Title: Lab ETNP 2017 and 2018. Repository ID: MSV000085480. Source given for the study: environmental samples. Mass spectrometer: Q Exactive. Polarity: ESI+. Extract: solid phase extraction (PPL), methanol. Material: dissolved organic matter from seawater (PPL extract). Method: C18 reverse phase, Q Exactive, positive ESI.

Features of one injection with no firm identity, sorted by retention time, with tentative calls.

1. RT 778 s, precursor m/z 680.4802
strong (>30%): 439.2035 [C26H32O4P+] 495.2656 [C30H40O4P+] 551.3278 [C34H48O4P+] 607.3917 [C38H56O4P+] 663.4551 [C42H64O4P+]
medium (5-30%): 327.0770 383.1415 [C22H24O4P+]
Result: [M+NH4]+ of C42H63O4P, probably Tris(2,4-di-tert-butylphenyl)phosphate, CC(C)(C)c1ccc(OP(=O)(Oc2ccc(C(C)(C)C)cc2C(C)(C)C)Oc2ccc(C(C)(C)C)cc2C(C)(C)C)c(C(C)(C)C)c1. Class: Organic phosphoric acids and derivatives.
Chance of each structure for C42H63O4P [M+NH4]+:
- Tris(2,4-di-tert-butylphenyl)phosphate, CC(C)(C)c1ccc(OP(=O)(Oc2ccc(C(C)(C)C)cc2C(C)(C)C)Oc2ccc(C(C)(C)C)cc2C(C)(C)C)c(C(C)(C)C)c1 0.84
- other 0.16

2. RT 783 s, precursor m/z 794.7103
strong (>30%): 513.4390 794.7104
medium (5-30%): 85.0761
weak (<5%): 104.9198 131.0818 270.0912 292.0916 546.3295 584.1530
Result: Fragments with one fitting formula: 131.0818 C5H11N2O2+, 85.0761 C4H9N2+.

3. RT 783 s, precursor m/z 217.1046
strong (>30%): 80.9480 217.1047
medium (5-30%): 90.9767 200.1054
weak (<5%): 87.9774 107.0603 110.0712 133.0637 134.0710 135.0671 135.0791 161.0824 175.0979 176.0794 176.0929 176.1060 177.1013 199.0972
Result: Fragments with one fitting formula: 135.0671 C6H7N4+, 134.0710 C7H8N3+.
